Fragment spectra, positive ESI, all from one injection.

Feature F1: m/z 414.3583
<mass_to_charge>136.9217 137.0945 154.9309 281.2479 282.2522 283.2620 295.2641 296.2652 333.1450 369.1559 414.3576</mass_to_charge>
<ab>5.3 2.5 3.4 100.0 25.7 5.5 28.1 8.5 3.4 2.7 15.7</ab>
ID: Ion formula probably C24H48NO4+. Confidence 0.66. RT = 8.3 min.
Chance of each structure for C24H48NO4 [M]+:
- 2-(3-acetyloxyheptadecanoyloxy)ethyl-trimethylazanium, CCCCCCCCCCCCCCC(CC(=O)OCC[N+](C)(C)C)OC(C)=O 0.13
- CCCCCCCCCCCCCC(CC(=O)OCC[N+](C)(C)C)OC(=O)CC 0.05
- something else 0.82
Peak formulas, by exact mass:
- 414.3576 = precursor
- 295.2641 = C19H35O2+
- 283.2620 = C18H35O2+
- 281.2479 = C18H33O2+

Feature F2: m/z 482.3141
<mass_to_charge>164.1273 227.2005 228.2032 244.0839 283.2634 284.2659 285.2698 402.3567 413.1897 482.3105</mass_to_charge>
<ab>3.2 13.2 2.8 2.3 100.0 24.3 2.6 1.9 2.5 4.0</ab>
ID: Candidate ion formulas, none certain: C23H50NO5P2+, score 0.10. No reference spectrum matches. RT = 8.5 min

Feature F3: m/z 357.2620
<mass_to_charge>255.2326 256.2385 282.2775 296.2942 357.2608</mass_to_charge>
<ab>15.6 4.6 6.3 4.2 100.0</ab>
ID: Ion formula probably C20H37O5+. Confidence 0.51. RT = 8.0 min.
Chance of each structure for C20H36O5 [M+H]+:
- PGF1alpha (LMFA03010137), CCCCCC(O)C=CC1C(O)CC(O)C1CCCCCCC(=O)O 0.11
- something else 0.89
Peak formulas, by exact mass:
- 357.2608 = precursor
- 255.2326 = C16H31O2+

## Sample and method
Species named by the depositors: Homo sapiens
Mass spectrometer: maXis
Preparation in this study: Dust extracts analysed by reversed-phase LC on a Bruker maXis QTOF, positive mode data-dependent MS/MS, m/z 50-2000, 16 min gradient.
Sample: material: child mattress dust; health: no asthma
Title: Mattress Dust
MassIVE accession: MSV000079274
